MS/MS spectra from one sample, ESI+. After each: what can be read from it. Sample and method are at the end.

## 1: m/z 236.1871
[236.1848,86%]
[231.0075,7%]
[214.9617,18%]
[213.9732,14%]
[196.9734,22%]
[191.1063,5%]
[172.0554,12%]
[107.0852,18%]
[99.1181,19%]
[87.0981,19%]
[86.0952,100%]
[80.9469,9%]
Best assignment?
Fragments with one fitting formula: 86.0952 C5H12N+. Possible markers: 86.0952 (leucine or isoleucine immonium). RT = 2.6 min

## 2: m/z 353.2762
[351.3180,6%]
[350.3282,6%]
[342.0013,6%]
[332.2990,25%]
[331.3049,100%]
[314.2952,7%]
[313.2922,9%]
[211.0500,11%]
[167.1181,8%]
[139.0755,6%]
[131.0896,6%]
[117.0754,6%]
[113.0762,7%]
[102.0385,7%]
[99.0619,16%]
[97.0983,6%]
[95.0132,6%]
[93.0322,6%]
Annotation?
Fragments with one fitting formula: 95.0132 C5H3O2+. RT = 7.2 min

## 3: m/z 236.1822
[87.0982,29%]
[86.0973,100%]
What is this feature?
Ion C14H23N2O+, likely [M+H]+ of C14H22N2O; structure open. What was isolated is the M+1 isotope of that ion. Estimated probability 0.78. RT = 6.7 min

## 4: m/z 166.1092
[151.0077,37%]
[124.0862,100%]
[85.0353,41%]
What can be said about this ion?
Ion formula probably C7H12N5+. Estimated probability 0.51. RT = 7.7 min.
Chance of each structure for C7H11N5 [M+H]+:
- 2-(4,6-dimethylpyrimidin-2-yl)guanidine, Cc1cc(C)nc(N=C(N)N)n1 (0.15)
- not listed (0.85)
Peaks:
- m/z 124.0862 C6H10N3+ (CH2N2 lost)

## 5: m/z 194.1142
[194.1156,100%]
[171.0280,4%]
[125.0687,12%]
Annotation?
Ion formula probably C9H17NNaO2+. This ion alone may not settle the call. RT = 2.8 min

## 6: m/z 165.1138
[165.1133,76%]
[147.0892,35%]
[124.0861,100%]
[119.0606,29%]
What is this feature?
Ion formula probably C8H13N4+. Estimated probability 0.86. RT = 6.4 min.
Peaks:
- m/z 165.1133 precursor
- m/z 124.0861 C6H10N3+ (C2H3N lost)
- m/z 119.0606 C7H7N2+ (CH6N2 lost)

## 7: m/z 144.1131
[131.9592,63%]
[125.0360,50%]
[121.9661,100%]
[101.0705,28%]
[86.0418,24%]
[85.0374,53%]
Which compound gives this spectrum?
Ion formula probably C6H14N3O+. This ion alone may not settle the call. Some main peaks are unassigned, so the spectrum may be mixed. RT = 8.4 min

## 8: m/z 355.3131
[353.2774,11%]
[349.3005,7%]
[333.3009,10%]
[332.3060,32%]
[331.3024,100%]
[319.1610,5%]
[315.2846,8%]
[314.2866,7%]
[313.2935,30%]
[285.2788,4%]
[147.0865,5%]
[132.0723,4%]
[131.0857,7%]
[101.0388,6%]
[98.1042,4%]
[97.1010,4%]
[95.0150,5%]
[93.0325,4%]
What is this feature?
Fragments with one fitting formula: 131.0857 C10H11+, 101.0388 C8H5+. RT = 7.1 min

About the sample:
Instrument: maXis
Run type: blank
Dataset: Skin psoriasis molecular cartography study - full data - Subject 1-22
